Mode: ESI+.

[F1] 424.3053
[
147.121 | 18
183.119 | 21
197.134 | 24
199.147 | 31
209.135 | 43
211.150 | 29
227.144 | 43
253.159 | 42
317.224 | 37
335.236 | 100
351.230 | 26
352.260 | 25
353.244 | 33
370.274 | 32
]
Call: Tentative composition C24H42NO5+. This ion alone may not settle the call. RT 251 s.

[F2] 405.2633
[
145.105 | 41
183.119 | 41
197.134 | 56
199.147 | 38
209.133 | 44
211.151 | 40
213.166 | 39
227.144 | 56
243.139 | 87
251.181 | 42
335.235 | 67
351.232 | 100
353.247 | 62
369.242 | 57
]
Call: The ion is C24H37O5+. This scan alone may not settle the call. RT 261 s.

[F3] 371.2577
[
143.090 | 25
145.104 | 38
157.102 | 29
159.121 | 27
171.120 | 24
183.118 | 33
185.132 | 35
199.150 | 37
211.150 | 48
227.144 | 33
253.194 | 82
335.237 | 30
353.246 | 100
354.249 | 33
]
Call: The ion is C24H35O3+. This scan alone may not settle the call. RT 272 s.

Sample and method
Source given for the study: animalia
Instrument: maXis
Preparation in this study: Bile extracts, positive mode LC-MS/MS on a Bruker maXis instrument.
Material: bile
Method: positive mode LC-MS/MS, maXis
Project: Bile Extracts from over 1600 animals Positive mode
Keywords: Bile Acids, Animals, Bile Salts
